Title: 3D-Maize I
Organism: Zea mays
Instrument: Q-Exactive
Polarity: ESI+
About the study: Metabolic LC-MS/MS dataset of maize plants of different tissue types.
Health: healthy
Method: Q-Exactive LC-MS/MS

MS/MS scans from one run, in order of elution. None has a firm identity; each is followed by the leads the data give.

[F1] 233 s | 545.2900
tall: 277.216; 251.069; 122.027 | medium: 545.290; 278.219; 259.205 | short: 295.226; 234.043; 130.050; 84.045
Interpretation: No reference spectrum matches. Formula: undetermined. By mass alone: 130.050 C5H8NO3+, 84.045 C4H6NO+.

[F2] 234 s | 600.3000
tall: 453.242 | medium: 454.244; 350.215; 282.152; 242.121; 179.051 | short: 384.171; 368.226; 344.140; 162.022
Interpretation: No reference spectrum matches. Formula: undetermined.

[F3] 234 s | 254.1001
tall: 172.097 [C8H14NO3+ (C2H3NaO2 lost)]; 87.045 [C4H7O2+ (C6H10NNaO3 lost)] | short: 254.100 [precursor]; 250.941; 194.082 [C10H12NO3+ (H5NaO2 lost)]; 186.112 [C9H16NO3+ (CHNaO2 lost)]; 173.100; 101.061; 86.061 [C4H8NO+ (C6H9NaO4 lost)]
Interpretation: [M+Na]+ of C10H17NO5; best candidate, uncertain: 2-[acetyl(2-acetyloxyethyl)amino]ethyl acetate, CC(=O)OCCN(CCOC(C)=O)C(C)=O.
Possible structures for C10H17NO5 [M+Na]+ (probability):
  2-[acetyl(2-acetyloxyethyl)amino]ethyl acetate, CC(=O)OCCN(CCOC(C)=O)C(C)=O: 0.64
  other: 0.36

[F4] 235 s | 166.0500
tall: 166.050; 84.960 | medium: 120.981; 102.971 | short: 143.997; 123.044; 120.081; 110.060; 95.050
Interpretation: Probably not a sample metabolite as such: calcium adduct ion, CaC2H12N3O3+.

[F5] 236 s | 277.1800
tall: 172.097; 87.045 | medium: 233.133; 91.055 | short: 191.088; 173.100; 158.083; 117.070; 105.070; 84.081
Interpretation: Ion formula probably C17H25O3+. The call may need more than this one scan. Some main peaks are unassigned, so the spectrum may be mixed.

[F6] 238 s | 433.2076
tall: 155.070 [C8H11O3+] | medium: 433.207 [precursor]; 173.081 [C8H13O4+]; 111.044 [C6H7O2+] | short: 389.182 [C18H29O9+ (C2H4O lost)]; 217.107 [C10H17O5+]; 156.076; 127.077; 123.118; 83.051
Interpretation: [M+H]+ of C20H32O10; best candidate, uncertain: 1,4,7,14,17,20-hexaoxacyclohexacosane-8,13,21,26-tetrone, O=C1CCCCC(=O)OCCOCCOC(=O)CCCCC(=O)OCCOCCO1. Likely class: Carboxylic acids and derivatives.
Possible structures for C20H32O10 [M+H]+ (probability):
  1,4,7,14,17,20-hexaoxacyclohexacosane-8,13,21,26-tetrone, O=C1CCCCC(=O)OCCOCCOC(=O)CCCCC(=O)OCCOCCO1: 0.65
  other: 0.35

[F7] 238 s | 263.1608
tall: 158.081 [C7H12NO3+ (C4H11NO2 lost)] | medium: 172.097 [C8H14NO3+ (C3H9NO2 lost)] | short: 245.156; 218.105; 173.102; 159.087; 123.118; 95.087; 87.045 [C4H7O2+ (C7H16N2O3 lost)]; 86.061
Interpretation: Ion formula probably C11H23N2O5+.
Possible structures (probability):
  NCCOCCOCCNC(=O)CCCC(=O)O as [M+H]+: 0.06
  2-(butanoylamino)-5-ethoxy-5-oxopentanoic acid, CCCC(=O)NC(CCC(=O)OCC)C(=O)O as [M+NH4]+: 0.06
  other: 0.88

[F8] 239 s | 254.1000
tall: 172.097 [C8H14NO3+ (C2H3NaO2 lost)]; 87.045 [C4H7O2+ (C6H10NNaO3 lost)] | short: 254.100 [precursor]; 194.079 [C8H13NNaO3+ (C2H4O2 lost)]; 186.113 [C9H16NO3+ (CHNaO2 lost)]; 173.101; 101.061; 88.049; 86.062; 81.071
Interpretation: [M+Na]+ of C10H17NO5; best candidate, uncertain: 2-[acetyl(2-acetyloxyethyl)amino]ethyl acetate, CC(=O)OCCN(CCOC(C)=O)C(C)=O.
Possible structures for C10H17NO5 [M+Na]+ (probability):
  2-[acetyl(2-acetyloxyethyl)amino]ethyl acetate, CC(=O)OCCN(CCOC(C)=O)C(C)=O: 0.64
  other: 0.36
